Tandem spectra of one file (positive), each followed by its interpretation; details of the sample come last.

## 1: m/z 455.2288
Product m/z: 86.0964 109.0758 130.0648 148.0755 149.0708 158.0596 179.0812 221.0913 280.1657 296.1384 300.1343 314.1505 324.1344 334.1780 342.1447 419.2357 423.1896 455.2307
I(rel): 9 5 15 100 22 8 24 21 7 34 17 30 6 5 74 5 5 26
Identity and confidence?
C24H31N4O5+; most likely C24H30N4O5 as [M+H]+. No structure assigned. (p = 0.76). Eluted at 398 s.
Possible structures for C24H30N4O5 [M+H]+ (probability): CC(C)C(C(=O)Nc1ccccc1C(=O)O)N(C)C(=O)CNC(=O)c1ccccc1N(C)C: 10%; CC(C)C(C(=O)N(C(=O)CN)C(=O)c1ccccc1N(C)C)N(C)c1ccccc1C(=O)O: 5%; not listed: 85%
Peak formulas, by exact mass: 455.2307: C24H31N4O5+ (precursor); 342.1447: C18H20N3O4+ (loss of C6H11NO); 324.1344: C18H18N3O3+ (loss of C6H13NO2); 314.1505: C17H20N3O3+ (loss of C7H11NO2); 300.1343: C16H18N3O3+ (loss of C8H13NO2); 296.1384: C17H18N3O2+ (loss of C7H13NO3); 280.1657: C14H22N3O3+ (loss of C10H9NO2); 221.0913: C11H13N2O3+; 179.0812: C9H11N2O2+; 158.0596: C10H8NO+; 149.0708: C8H9N2O+; 148.0755: C9H10NO+; 130.0648: C9H8N+; 109.0758: C6H9N2+; 86.0964: C5H12N+

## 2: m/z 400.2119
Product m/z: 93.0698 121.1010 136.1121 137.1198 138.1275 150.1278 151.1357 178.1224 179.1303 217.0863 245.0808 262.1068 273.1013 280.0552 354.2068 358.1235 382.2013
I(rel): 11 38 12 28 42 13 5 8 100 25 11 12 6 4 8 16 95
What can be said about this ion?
Likely CCc1cc(=O)oc2c(C)c(OCC(=O)N3CCC4(O)CCCCC4C3)ccc12 or a close isomer (C23H29NO5, [M+H]+). Class: Coumarins and derivatives. (p = 0.86). Eluted at 394 s.
Peak formulas, by exact mass: 382.2013: C23H28NO4+ (loss of H2O); 354.2068: C22H28NO3+ (loss of CH2O2); 262.1068: C14H16NO4+ (loss of C9H14O); 245.0808: C14H13O4+ (loss of C9H17NO); 217.0863: C13H13O3+ (loss of C10H17NO2); 179.1303: C11H17NO+•; 178.1224: C11H16NO+; 150.1278: C10H16N+; 138.1275: C9H16N+; 136.1121: C9H14N+; 121.1010: C9H13+; 93.0698: C7H9+

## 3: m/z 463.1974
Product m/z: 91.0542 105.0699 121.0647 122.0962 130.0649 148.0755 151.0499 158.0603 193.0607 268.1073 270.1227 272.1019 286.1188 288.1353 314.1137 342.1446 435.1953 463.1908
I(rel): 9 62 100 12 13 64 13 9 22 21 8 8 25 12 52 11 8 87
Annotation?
Tentative formulas, best first: C25H27N4O5+ (84% of fragment height). If right, neutral C25H26N4O5, [M+H]+. If C25H27N4O5+: fragments: 342.1446 C18H20N3O4+, 314.1137 C16H16N3O4+, 286.1188 C15H16N3O3+, 272.1019 C14H14N3O3+, 270.1227 C15H16N3O2+, 268.1073 C15H14N3O2+, 193.0607 C9H9N2O3+, 158.0603 C10H8NO+, 151.0499 C7H7N2O2+, 148.0755 C9H10NO+, 130.0649 C9H8N+, 122.0962 C8H12N+, 121.0647 C8H9O+, 105.0699 C8H9+, 91.0542 C7H7+. Eluted at 404 s.

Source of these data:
MS platform: Q Exactive
Study design: A mixture of natural products from an NIH library was exposed to UV light and compared with the unexposed mixture. Acetonitrile solvent blanks were run alongside. The aim is to track photochemical transformation of the compounds.
Preparation in this study: Natural product library mixture, with and without UV exposure, analysed by LC-MS on a Q Exactive.
Material: natural products mixture
Treatment: UV light exposure
Data set: NIH Natural products mixture exposed to UV light
